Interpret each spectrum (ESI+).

MsmsSpectrum(Id=1, Pepmass=924.4979, peakList=[(922.002,60),(909.500,45),(908.510,87),(728.405,40),(727.399,100,"C41H59O11+"),(710.402,25,"C41H58O10+•"),(709.390,40,"C33H59NO15+•"),(692.385,33,"C33H58NO14+"),(691.373,42,"C30H59O17+"),(673.368,29,"C33H55NO13+•"),(353.247,32,"C24H33O2+"),(339.144,39,"C17H23O7+"),(297.128,64,"C22H17O+"),(279.129,26),(237.164,27,"C18H21+"),(209.080,28,"C11H13O4+"),(155.091,26),(135.117,44,"C10H15+")])
[M+H]+ of C47H73NO17: Amphotericin B, CC1C=CC=CC=CC=CC=CC=CC=CC(OC2OC(C)C(O)C(N)C2O)CC2OC(O)(CC(O)CC(O)C(O)CCC(O)CC(O)CC(=O)OC(C)C(C)C1O)CC(O)C2C(=O)O, or an isomer much like it. A better scan would help confirm this. Estimated probability 0.90. Eluted at 4.5 min.
Chance of each structure for C47H73NO17 [M+H]+: 0.27 Amphotericin B, CC1C=CC=CC=CC=CC=CC=CC=CC(OC2OC(C)C(O)C(N)C2O)CC2OC(O)(CC(O)CC(O)C(O)CCC(O)CC(O)CC(=O)OC(C)C(C)C1O)CC(O)C2C(=O)O | 0.12 AmBiosone, CC1C=CC=CC=CC=CC=CC=CC=CC(OC2OC(C)C(O)C(N)C2O)CC2OC(O)(CC(O)CC(O)CCC(O)C(O)CC(O)CC(=O)OC(C)C(C)C1O)CC(O)C2C(=O)O | 0.09 CC1C=CC=CC=CC=CC=CC=CC=CC(OC2OC(C)C(O)C(N)C2O)CC2OC(O)(CC(O)C(O)CCC(O)CC(O)CC(O)CC(=O)OC(C)C(C)C1O)CC(O)C2C(=O)O | 0.03 CC1C=CC=CC=CC=CC=CC=CC=CC(OC2OC(C)C(O)C(N)C2O)CC(O)C(C(=O)O)C(O)CC(=O)CC(O)CC(O)C(O)CCC(O)CC(O)CC(=O)OC(C)C(C)C1O | 0.49 something else

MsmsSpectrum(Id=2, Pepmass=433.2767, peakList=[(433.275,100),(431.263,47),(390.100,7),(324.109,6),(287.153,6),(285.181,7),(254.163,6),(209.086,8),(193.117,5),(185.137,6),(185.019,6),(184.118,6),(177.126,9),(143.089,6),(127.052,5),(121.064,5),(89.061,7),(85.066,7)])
No formula scored well. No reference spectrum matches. Eluted at 4.5 min.

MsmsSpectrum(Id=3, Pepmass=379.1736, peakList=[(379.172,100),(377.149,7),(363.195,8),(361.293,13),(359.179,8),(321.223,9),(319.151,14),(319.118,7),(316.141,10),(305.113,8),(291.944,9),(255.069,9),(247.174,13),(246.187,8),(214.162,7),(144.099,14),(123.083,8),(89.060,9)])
Ion formula probably C18H28NaO7+. A better scan would help confirm this. Eluted at 4.6 min.

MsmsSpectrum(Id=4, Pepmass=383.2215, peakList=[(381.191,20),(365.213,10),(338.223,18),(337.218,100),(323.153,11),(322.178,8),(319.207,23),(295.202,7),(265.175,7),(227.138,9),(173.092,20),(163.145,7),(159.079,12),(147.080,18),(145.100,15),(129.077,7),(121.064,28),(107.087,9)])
Ion formula probably C24H31O4+. Eluted at 4.6 min.

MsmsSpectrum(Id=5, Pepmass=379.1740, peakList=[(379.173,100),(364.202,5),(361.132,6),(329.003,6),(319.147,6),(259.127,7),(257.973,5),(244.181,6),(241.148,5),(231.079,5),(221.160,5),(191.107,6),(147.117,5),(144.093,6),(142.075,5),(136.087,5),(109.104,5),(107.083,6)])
Composition C18H28NaO7+; not identified further. A better scan would help confirm this. Eluted at 4.6 min.

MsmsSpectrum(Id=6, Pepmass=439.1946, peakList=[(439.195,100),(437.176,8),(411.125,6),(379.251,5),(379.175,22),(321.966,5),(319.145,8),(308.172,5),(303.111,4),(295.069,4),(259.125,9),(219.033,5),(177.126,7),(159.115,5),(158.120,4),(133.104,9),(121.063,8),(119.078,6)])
Ion formula probably C20H32NaO9+. A better scan would help confirm this. Eluted at 4.6 min.

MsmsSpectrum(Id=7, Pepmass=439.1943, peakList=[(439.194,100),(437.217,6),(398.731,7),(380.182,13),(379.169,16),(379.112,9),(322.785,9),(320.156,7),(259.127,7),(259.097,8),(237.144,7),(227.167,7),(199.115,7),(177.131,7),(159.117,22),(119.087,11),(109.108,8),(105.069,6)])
Ion formula probably C20H32NaO9+. A better scan would help confirm this. Eluted at 4.6 min.

MsmsSpectrum(Id=8, Pepmass=379.1719, peakList=[(379.171,100,"precursor"),(362.288,5),(361.291,18),(320.151,7),(319.155,40,"C18H23O5+ (H5NaO2 lost)"),(301.153,7),(297.220,6),(259.971,8),(259.135,8),(241.142,9),(237.148,15,"C14H21O3+"),(180.145,5),(177.128,16,"C12H17O+"),(135.122,6),(131.085,10,"C10H11+"),(121.101,40,"C9H13+"),(113.003,6),(101.057,5)])
C18H28NaO7+; most likely C18H28O7 as [M+Na]+. No structure assigned. Class: Carboxylic acids and derivatives. A better scan would help confirm this. Estimated probability 0.92. Eluted at 4.6 min.

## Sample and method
Organism: Homo sapiens
Acquired on: maXis impact HD
Method: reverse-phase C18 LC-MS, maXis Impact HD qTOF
Material: stool (fecal swab)
Extract: 90% ethanol-water
Dataset: American Gut Phase 1 - Metabolomics
